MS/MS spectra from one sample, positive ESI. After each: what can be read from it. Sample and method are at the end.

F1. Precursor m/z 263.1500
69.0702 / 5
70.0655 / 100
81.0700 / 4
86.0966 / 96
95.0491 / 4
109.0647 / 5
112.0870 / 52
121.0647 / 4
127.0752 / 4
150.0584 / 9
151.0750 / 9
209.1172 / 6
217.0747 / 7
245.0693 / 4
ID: Fragments with one fitting formula: 86.0966 C5H12N+, 70.0655 C4H8N+. Ranked ion formulas (unconfirmed): C13H19N4O2+ 0.27. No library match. tR 1.1 min.

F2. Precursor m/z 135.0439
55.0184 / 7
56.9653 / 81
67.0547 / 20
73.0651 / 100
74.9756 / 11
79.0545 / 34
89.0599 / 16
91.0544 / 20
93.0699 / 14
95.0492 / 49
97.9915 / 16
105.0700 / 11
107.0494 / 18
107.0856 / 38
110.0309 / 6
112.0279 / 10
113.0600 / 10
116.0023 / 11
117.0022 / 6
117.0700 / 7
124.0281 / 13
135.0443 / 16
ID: Best ion formula, uncertain: C8H7O2+. Some main peaks are unassigned, so the spectrum may be mixed. tR 1.1 min.

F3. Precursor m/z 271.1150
57.0703 / 3 "C4H9+"
69.0702 / 6 "C5H9+"
81.0702 / 8 "C6H9+ loss of C5H11NaO6"
83.0856 / 3 "C6H11+ loss of C5H9NaO6"
84.9598 / 5
95.0857 / 10 "C7H11+ loss of C4H9NaO6"
97.1014 / 6 "C7H13+ loss of C4H7NaO6"
99.0441 / 4 "C5H7O2+ loss of C6H13NaO4"
107.0857 / 6 "C8H11+ loss of C3H9NaO6"
109.0646 / 2 "C7H9O+ loss of C4H11NaO5"
109.1012 / 5 "C8H13+ loss of C3H7NaO6"
121.0646 / 2 "C8H9O+ loss of C3H11NaO5"
123.0805 / 2
125.0956 / 4
127.0393 / 3 "C6H7O3+ loss of C5H13NaO3"
133.1014 / 2
147.1170 / 2
199.0630 / 2
201.0434 / 5
217.1953 / 2
243.0554 / 5
271.1150 / 100 "C11H20NaO6+ (precursor)"
ID: Likely formula C11H20O6 ([M+Na]+, ion C11H20NaO6+). This scan alone may not settle the call. tR 0.9 min.

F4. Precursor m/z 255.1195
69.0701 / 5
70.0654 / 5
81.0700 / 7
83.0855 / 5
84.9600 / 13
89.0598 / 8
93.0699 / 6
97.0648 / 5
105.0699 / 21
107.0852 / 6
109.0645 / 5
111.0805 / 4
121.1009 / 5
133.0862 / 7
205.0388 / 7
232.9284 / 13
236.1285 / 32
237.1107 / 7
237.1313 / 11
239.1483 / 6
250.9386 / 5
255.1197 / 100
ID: Fragments with one fitting formula: 105.0699 C8H9+, 93.0699 C7H9+, 89.0598 C4H9O2+, 83.0855 C6H11+, 81.0700 C6H9+, 69.0701 C5H9+. Formula: undetermined. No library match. tR 1.1 min.

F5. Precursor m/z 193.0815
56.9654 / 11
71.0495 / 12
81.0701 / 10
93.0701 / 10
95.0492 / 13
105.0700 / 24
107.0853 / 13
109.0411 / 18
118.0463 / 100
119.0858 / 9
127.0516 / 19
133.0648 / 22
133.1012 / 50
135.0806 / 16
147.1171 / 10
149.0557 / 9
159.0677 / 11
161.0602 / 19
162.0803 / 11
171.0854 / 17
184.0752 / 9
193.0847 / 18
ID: Fragments with one fitting formula: 119.0858 C9H11+, 107.0853 C8H11+, 105.0700 C8H9+, 93.0701 C7H9+, 81.0701 C6H9+. Formula: undetermined. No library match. tR 0.9 min.

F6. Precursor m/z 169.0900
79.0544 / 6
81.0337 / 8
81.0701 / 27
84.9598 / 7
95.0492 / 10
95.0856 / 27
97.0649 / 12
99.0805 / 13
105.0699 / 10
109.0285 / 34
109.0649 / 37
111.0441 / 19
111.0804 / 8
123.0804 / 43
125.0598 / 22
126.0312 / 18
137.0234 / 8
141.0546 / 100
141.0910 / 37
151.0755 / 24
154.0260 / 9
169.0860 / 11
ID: Formula: undetermined. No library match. tR 0.9 min.

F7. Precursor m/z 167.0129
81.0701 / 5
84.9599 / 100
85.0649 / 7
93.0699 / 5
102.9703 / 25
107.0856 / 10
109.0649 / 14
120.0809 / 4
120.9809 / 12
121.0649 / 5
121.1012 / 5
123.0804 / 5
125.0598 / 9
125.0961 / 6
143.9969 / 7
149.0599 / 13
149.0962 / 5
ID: Probably not a sample metabolite as such: calcium adduct ion, CaC5H7N2O2+. tR 1.1 min.

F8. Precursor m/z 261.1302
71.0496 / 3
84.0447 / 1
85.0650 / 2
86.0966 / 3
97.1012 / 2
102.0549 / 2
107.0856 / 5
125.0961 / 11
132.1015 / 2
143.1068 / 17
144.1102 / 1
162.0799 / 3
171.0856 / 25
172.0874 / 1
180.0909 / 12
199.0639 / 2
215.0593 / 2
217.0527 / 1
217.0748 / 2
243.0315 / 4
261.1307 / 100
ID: Composition C10H22NaO6+; not identified further. This ion alone may not settle the call. tR 0.9 min.

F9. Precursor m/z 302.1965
62.0606 / 5 "C2H8NO+"
81.0701 / 8 "C6H9+"
86.0966 / 9 "C5H12N+"
95.0857 / 5 "C7H11+"
102.0914 / 100 "C5H12NO+"
123.1169 / 27 "C9H15+ loss of C6H13NO5"
125.0964 / 7
137.0600 / 5 "C8H9O2+ loss of C7H19NO3"
143.1073 / 9 "C8H15O2+ loss of C7H13NO3"
151.0393 / 5 "C8H7O3+ loss of C7H21NO2"
302.1965 / 60 "C15H28NO5+ (precursor)"
ID: Composition C15H28NO5+; not identified further. Class: Fatty Acyls. This scan alone may not settle the call. tR 0.9 min.

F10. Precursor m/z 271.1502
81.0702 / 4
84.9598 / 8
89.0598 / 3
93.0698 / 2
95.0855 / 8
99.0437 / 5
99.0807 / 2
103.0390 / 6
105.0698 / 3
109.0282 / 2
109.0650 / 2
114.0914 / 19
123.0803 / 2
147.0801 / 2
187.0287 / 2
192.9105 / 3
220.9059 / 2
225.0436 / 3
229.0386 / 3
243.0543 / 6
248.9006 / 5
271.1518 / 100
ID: Fragments with one fitting formula: 105.0698 C8H9+, 103.0390 C4H7O3+, 99.0807 C6H11O+, 95.0855 C7H11+, 93.0698 C7H9+, 89.0598 C4H9O2+, 81.0702 C6H9+. Formula: undetermined. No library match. tR 1.1 min.

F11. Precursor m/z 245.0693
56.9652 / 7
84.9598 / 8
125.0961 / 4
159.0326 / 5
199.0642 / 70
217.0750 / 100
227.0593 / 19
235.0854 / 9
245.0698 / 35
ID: Reads as metal adduct ion. tR 0.8 min.

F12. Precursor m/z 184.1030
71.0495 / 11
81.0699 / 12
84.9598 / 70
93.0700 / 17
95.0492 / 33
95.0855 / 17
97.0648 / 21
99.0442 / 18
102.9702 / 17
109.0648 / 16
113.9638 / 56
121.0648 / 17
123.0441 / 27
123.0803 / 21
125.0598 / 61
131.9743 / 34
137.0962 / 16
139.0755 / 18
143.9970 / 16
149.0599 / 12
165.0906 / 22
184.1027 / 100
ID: Formula: undetermined. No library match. tR 0.8 min.

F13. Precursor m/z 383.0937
69.0703 / 3 "C5H9+"
70.0657 / 3
85.0285 / 9 "C4H5O2+"
97.0283 / 3 "C5H5O2+"
103.0390 / 9 "C4H7O3+"
121.0136 / 3 "C3H5O5+"
127.0393 / 5 "C6H7O3+"
140.0679 / 5
145.0499 / 3 "C6H9O4+"
157.0497 / 4 "C7H9O4+"
181.0839 / 14 "C8H14NaO3+"
183.0993 / 12 "C8H16NaO3+ loss of C7H4O7"
185.0426 / 31 "C6H10NaO5+ loss of C9H10O5"
199.0643 / 4
209.0782 / 3 "C9H14NaO4+ loss of C6H6O6"
217.0749 / 3
221.0423 / 13 "C9H10NaO5+ loss of C6H10O5"
221.0788 / 9 "C10H14NaO4+ loss of C5H6O6"
223.0945 / 9 "C10H16NaO4+ loss of C5H4O6"
225.1098 / 50
241.0387 / 4
383.0946 / 100 "C15H20NaO10+ (precursor)"
ID: Composition C15H20NaO10+; not identified further. tR 1.0 min.

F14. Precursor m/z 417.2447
60.0562 / 7
70.0656 / 12 "C4H8N+"
86.0965 / 68 "C5H12N+"
112.0869 / 4 "C5H10N3+"
116.0709 / 4 "C5H10NO2+"
140.0682 / 31
156.1133 / 12 "C7H14N3O+"
158.0920 / 15 "C6H12N3O2+"
175.1191 / 40 "C6H15N4O2+"
225.1241 / 11 "C11H17N2O3+ loss of C6H16N4O3"
271.1768 / 13 "C12H23N4O3+ loss of C5H10N2O3"
399.2351 / 3 "C17H31N6O5+ loss of H2O"
417.2464 / 100 "C17H33N6O6+ (precursor)"
ID: Likely formula C17H32N6O6 ([M+H]+, ion C17H33N6O6+). Class: Polypeptides. tR 1.0 min.
Chance of each structure for C17H32N6O6 [M+H]+: glutamylleucylarginine, CC(C)CC(NC(=O)C(N)CCC(=O)O)C(=O)NC(CCCN=C(N)N)C(=O)O: 0.11; CC(C)CC(NC(=O)CCC(N)C(=O)O)C(=O)NC(CCCN=C(N)N)C(=O)O: 0.04; glutamylisoleucylarginine, CCC(C)C(NC(=O)C(N)CCC(=O)O)C(=O)NC(CCCN=C(N)N)C(=O)O: 0.03; not listed: 0.82

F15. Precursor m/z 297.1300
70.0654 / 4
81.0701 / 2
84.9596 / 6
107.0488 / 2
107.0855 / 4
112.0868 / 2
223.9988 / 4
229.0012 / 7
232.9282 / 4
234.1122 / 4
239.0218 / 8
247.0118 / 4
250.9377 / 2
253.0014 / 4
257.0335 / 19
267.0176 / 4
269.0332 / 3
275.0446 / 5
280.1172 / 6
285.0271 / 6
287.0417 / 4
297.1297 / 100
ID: Fragments with one fitting formula: 112.0868 C5H10N3+, 107.0855 C8H11+, 81.0701 C6H9+, 70.0654 C4H8N+. Formula: undetermined. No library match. tR 0.8 min.

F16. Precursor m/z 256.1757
69.0702 / 4 "C5H9+ loss of C5H17NO6"
89.0598 / 100 "C4H9O2+ loss of C6H17NO4"
95.0491 / 4 "C6H7O+ loss of C4H19NO5"
97.0649 / 8 "C6H9O+ loss of C4H17NO5"
99.0440 / 5 "C5H7O2+ loss of C5H19NO4"
111.0805 / 6 "C7H11O+ loss of C3H15NO5"
133.0860 / 74
140.0677 / 4
151.0964 / 8 "C6H15O4+ loss of C4H11NO2"
177.1119 / 9 "C8H17O4+ loss of C2H9NO2"
187.0279 / 5
205.0381 / 8
215.0367 / 11
232.9278 / 4
237.1307 / 4
239.1490 / 65 "C10H23O6+ loss of NH3"
ID: Tentatively pentaethylene glycol, OCCOCCOCCOCCOCCO (C10H22O6, [M+NH4]+). tR 0.9 min.
Chance of each structure for C10H22O6 [M+NH4]+: pentaethylene glycol, OCCOCCOCCOCCOCCO: 0.63; not listed: 0.37

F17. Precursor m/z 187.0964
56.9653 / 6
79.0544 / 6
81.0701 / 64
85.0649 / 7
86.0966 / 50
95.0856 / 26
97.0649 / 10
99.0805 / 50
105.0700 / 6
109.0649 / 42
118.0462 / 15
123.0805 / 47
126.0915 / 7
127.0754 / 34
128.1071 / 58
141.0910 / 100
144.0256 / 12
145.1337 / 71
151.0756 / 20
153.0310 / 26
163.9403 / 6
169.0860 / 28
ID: Losses from the precursor: H2O to 169.0860, 2 H2O to 151.0756, CH2O2 to 141.0910, C2H4O2 to 127.0754. Fragments with one fitting formula: 95.0856 C7H11+, 81.0701 C6H9+, 79.0544 C6H7+. Formula: undetermined. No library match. tR 0.9 min.

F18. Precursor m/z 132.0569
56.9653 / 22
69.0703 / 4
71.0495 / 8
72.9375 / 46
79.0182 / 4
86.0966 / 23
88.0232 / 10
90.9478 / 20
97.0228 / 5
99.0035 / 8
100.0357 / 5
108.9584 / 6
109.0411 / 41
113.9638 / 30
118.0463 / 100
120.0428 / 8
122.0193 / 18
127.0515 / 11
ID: Fragments with one fitting formula: 71.0495 C4H7O+. Formula: undetermined. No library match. tR 0.9 min.

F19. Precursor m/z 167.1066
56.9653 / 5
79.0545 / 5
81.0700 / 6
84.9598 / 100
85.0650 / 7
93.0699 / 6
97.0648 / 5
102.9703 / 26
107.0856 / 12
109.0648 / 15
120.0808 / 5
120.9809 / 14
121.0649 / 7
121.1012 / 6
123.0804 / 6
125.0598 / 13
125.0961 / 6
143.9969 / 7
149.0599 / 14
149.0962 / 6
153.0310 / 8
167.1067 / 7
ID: Likely formula C10H14O2 ([M+H]+, ion C10H15O2+). Some main peaks are unassigned, so the spectrum may be mixed. tR 1.0 min.

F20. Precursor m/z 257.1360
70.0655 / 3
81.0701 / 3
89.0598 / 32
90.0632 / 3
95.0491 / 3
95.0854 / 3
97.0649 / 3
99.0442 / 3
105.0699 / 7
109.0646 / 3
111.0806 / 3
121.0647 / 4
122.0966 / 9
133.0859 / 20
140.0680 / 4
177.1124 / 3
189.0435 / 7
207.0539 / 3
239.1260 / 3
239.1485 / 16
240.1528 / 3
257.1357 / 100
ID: Fragments with one fitting formula: 122.0966 C8H12N+, 105.0699 C8H9+, 95.0854 C7H11+, 89.0598 C4H9O2+, 81.0701 C6H9+, 70.0655 C4H8N+. Formula: undetermined. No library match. tR 0.8 min.

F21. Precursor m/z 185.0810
81.0701 / 14 "C6H9+ loss of C3H4O4"
84.9599 / 100
85.0649 / 39 "C5H9O+ loss of C4H4O3"
93.0700 / 14 "C7H9+ loss of C2H4O4"
95.0856 / 13 "C7H11+ loss of C2H2O4"
97.0648 / 16 "C6H9O+ loss of C3H4O3"
102.9703 / 25
107.0856 / 25 "C8H11+ loss of CH2O4"
109.0649 / 35 "C7H9O+ loss of C2H4O3"
111.0805 / 20 "C7H11O+ loss of C2H2O3"
121.0649 / 21 "C8H9O+ loss of CH2O2 + H2O"
121.1012 / 15
123.0806 / 13
125.0598 / 69 "C7H9O2+ loss of C2H4O2"
125.0962 / 20
139.0754 / 21 "C8H11O2+ loss of CH2O2"
143.9968 / 20
149.0598 / 17 "C9H9O2+ loss of 2 H2O"
149.0962 / 14
153.0550 / 18 "C8H9O3+ loss of CH4O"
167.0704 / 16 "C9H11O3+ loss of H2O"
167.1068 / 25
ID: Likely formula C9H12O4 ([M+H]+, ion C9H13O4+). tR 1.1 min.

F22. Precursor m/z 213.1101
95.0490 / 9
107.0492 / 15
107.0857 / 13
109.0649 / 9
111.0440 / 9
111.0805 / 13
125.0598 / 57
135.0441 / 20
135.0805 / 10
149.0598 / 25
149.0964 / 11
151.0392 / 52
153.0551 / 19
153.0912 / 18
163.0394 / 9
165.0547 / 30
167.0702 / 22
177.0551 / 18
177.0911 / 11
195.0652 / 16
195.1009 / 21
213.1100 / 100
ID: Best ion formula, uncertain: C9H18NaO4+. This spectrum alone may not be enough to confirm it. tR 1.1 min.

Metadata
Sample origin: Homo sapiens
MS platform: Q Exactive
Sample metadata: extract: ethanol-water (9:1); material: anal region; method: C18 positive ESI, Q Exactive; clinical group: healthy
Project: Amerindians UrbanizationGradient
Tags: feces, urine, skin, urban
